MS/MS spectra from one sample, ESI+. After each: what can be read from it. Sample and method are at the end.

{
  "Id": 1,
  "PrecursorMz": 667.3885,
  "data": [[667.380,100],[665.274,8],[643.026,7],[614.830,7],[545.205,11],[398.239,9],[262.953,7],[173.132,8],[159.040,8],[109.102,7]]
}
Best ion formula, uncertain: C30H60NaO14+. Another ion of the same compound would help confirm this. It comes off at 4.4 min.

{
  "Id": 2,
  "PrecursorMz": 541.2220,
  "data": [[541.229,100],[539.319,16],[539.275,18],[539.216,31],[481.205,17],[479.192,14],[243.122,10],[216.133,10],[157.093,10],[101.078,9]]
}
Formula: undetermined. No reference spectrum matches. It comes off at 4.5 min.

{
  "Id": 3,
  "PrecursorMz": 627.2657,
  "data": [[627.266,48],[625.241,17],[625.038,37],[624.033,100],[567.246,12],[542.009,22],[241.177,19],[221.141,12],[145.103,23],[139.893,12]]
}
Formula: undetermined. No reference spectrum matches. It comes off at 4.8 min.

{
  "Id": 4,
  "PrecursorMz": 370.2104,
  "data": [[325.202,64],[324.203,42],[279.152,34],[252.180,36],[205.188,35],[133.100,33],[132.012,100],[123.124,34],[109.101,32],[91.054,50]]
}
Mass differences fit CH2O2 to 324.203. Small ions: 109.101 C8H13+, 91.054 C7H7+. Formula: undetermined. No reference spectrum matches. It comes off at 4.7 min.

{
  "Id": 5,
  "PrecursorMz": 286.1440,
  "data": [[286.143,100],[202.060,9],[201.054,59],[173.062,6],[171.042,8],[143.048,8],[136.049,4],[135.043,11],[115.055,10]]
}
The ion is C17H20NO3+. Likely class: Benzodioxoles. A better scan would help confirm this. Estimated probability 0.98. It comes off at 5.0 min.
Peak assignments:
  135.043: C8H7O2+ (loss of C9H13NO)
  143.048: C10H7O+ (loss of C7H13NO2)
  171.042: C11H7O2+ (loss of C6H13NO)
  201.054: C12H9O3+ (loss of C5H11N)
  286.143: C17H20NO3+ precursor

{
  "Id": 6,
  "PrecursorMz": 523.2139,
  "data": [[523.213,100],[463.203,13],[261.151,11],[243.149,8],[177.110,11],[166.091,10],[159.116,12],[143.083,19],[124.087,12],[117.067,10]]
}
Best ion formula, uncertain: C24H36NaO11+. A better scan would help confirm this. It comes off at 4.5 min.

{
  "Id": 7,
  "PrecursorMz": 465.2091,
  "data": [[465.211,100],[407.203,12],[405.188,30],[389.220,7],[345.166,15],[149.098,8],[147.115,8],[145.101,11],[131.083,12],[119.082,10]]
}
Mass differences fit C2H4O2 to 405.188. Small ions: 147.115 C11H15+, 145.101 C11H13+. Formula: undetermined. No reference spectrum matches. It comes off at 4.8 min.

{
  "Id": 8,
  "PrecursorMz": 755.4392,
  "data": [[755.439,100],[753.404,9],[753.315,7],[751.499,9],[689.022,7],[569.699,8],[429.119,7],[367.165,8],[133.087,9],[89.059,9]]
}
Best ion formula, uncertain: C34H68NaO16+. Another ion of the same compound would help confirm this. It comes off at 4.5 min.

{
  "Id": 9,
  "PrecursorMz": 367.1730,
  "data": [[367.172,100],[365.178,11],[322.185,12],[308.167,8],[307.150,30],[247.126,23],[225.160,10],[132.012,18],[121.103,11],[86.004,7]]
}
Best ion formula, uncertain: C17H28NaO7+. A better scan would help confirm this. It comes off at 4.4 min.

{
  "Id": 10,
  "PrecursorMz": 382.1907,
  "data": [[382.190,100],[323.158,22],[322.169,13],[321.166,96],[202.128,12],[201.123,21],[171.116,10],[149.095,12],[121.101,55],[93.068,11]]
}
Best ion formula, uncertain: C18H30NaO7+. The selected precursor is its M+1 isotope peak. Estimated probability 0.62. It comes off at 4.7 min.

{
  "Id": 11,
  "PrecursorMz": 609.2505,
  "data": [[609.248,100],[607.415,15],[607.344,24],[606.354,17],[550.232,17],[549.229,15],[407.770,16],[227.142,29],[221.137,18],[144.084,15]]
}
Best ion formula, uncertain: C28H42NaO13+. A better scan would help confirm this. It comes off at 4.7 min.

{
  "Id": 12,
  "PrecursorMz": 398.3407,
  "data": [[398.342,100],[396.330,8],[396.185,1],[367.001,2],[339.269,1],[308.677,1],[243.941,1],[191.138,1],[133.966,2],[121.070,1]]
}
The ion is C27H44NO+. A better scan would help confirm this. It comes off at 4.5 min.

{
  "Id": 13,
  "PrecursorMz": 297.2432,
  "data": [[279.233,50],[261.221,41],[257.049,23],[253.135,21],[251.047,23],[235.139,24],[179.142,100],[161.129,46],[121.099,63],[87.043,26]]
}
The ion is C18H33O3+. It comes off at 4.8 min.

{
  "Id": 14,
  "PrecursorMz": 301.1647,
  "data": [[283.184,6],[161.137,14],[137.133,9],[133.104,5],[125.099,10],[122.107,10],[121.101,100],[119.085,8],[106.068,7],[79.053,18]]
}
Ion C15H25O6+, likely [M+H]+ of C15H24O6; structure open. Estimated probability 0.73. It comes off at 4.6 min.
Peak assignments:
  79.053: C6H7+
  119.085: C9H11+ (loss of C6H14O6)
  121.101: C9H13+ (loss of C6H12O6)

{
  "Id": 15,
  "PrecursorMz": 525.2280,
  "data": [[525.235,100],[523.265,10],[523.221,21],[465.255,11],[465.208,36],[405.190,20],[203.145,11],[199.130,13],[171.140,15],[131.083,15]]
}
Formula: undetermined. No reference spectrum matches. It comes off at 4.6 min.

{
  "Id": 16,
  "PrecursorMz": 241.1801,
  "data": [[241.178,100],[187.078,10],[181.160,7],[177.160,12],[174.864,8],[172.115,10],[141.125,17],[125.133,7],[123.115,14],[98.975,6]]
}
Best ion formula, uncertain: C14H25O3+. It comes off at 4.9 min.

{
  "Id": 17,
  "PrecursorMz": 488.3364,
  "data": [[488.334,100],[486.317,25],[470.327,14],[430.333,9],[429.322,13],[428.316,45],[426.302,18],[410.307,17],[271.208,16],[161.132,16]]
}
Best ion formula, uncertain: C29H46NO5+. It comes off at 4.5 min.

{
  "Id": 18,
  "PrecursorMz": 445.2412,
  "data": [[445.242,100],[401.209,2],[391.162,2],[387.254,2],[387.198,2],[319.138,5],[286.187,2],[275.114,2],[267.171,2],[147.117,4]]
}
The ion is C20H38NaO9+. A better scan would help confirm this. It comes off at 4.9 min.

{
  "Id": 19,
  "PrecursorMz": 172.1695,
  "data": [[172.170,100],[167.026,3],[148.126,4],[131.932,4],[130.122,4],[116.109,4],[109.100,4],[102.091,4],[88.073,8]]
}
Ion C10H22NO+, likely [M+H]+ of C10H21NO; structure open. It comes off at 4.8 min.

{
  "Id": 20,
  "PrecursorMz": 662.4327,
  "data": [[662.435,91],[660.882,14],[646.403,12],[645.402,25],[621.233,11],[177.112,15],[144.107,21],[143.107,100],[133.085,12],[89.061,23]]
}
Mass differences fit NH3 to 645.402. Small ions: 143.107 C8H15O2+. Ranked ion formulas (unconfirmed): C30H64NO14+ (score 0.09, explains 42%). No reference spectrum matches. It comes off at 4.4 min.

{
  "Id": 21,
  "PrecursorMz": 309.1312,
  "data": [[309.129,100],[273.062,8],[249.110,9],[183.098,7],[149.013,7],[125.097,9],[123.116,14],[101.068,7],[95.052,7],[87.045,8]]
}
Best ion formula, uncertain: C14H22NaO6+. It comes off at 4.6 min.

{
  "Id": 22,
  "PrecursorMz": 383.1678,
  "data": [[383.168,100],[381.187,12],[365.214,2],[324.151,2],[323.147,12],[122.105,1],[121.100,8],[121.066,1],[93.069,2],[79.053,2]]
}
Ion C17H28NaO8+, likely [M+Na]+ of C17H28O8; structure open. It comes off at 4.6 min.

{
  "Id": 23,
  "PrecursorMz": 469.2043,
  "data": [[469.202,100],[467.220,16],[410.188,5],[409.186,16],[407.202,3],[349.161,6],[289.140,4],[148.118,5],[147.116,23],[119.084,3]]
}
Best ion formula, uncertain: C21H34NaO10+. Estimated probability 0.61. It comes off at 4.9 min.
Peak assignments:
  119.084: C9H11+
  147.116: C11H15+
  289.140: C15H22NaO4+ (loss of C6H12O6)
  407.202: C20H32NaO7+ (loss of CH2O3)
  409.186: C21H29O8+ (loss of H5NaO2)
  469.202: C21H34NaO10+ precursor

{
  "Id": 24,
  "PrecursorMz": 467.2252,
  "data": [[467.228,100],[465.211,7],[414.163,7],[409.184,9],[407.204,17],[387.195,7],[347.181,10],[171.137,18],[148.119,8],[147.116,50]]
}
Mass differences fit C2H4O2 to 407.204. Small ions: 147.116 C11H15+. Formula: undetermined. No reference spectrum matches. It comes off at 4.9 min.

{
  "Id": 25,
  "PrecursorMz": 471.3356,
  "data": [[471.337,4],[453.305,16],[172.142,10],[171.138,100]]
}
Small ions: 171.138 C10H19O2+. Ranked ion formulas (unconfirmed): C27H43N4O3+ (score 0.08, explains 65%). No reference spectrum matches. It comes off at 4.9 min.

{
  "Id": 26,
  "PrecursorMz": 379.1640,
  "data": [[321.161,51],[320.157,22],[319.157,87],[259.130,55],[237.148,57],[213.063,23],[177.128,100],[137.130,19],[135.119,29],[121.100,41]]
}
Small ions: 121.100 C9H13+. Formula: undetermined. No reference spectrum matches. It comes off at 4.6 min.

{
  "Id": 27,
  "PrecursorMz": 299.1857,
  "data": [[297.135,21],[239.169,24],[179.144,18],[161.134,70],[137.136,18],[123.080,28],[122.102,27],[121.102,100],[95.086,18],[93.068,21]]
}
Best ion formula, uncertain: C16H27O5+. It comes off at 4.7 min.

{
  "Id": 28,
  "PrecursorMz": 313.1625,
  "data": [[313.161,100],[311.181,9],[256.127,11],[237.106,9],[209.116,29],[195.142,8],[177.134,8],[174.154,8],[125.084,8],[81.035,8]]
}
Best ion formula, uncertain: C14H26NaO6+. A better scan would help confirm this. It comes off at 4.9 min.

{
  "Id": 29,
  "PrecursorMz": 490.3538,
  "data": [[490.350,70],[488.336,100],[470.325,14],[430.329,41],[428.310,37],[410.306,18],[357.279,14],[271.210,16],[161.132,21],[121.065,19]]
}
Best ion formula, uncertain: C29H48NO5+. A better scan would help confirm this. It comes off at 4.5 min.

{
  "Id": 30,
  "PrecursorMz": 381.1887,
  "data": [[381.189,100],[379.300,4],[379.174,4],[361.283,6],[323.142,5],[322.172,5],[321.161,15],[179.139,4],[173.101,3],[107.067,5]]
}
Best ion formula, uncertain: C18H30NaO7+. A better scan would help confirm this. It comes off at 4.7 min.

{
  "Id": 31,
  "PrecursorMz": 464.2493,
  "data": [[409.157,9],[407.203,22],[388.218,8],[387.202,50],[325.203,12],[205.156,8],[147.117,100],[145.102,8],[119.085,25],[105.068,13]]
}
Best ion formula, uncertain: C21H38NO10+. Estimated probability 0.66. It comes off at 4.9 min.
Peak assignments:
  105.068: C8H9+
  119.085: C9H11+
  147.117: C11H15+
  387.202: C19H31O8+ (loss of C2H7NO2)
  388.218: C15H34NO10+ (loss of C6H4)

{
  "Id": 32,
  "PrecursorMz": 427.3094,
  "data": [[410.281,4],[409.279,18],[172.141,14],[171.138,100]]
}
Ranked ion formulas (unconfirmed): C22H43N4O2S+ (score 0.25, explains 60%). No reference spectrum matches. It comes off at 4.9 min.

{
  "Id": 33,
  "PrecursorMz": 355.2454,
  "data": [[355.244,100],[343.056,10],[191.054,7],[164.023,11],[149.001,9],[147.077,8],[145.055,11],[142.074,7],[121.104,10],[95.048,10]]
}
The ion is C18H36NaO5+. Another ion of the same compound would help confirm this. It comes off at 4.8 min.

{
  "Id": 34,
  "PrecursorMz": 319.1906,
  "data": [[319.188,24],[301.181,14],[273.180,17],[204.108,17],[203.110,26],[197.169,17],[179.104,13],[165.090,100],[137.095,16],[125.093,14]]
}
The ion is C19H27O4+. Much of the strong signal is not assigned to this ion. It comes off at 4.7 min.

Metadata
Sample origin: Homo sapiens
Acquired on: maXis
Study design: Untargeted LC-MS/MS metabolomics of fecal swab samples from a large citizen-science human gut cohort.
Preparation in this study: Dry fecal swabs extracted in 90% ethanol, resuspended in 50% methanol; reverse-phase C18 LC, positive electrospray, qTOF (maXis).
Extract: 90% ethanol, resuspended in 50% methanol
Material: feces
Clinical group: unhealthy (not otherwise specified)
Dataset: AmericanGut3K dataset
Accession: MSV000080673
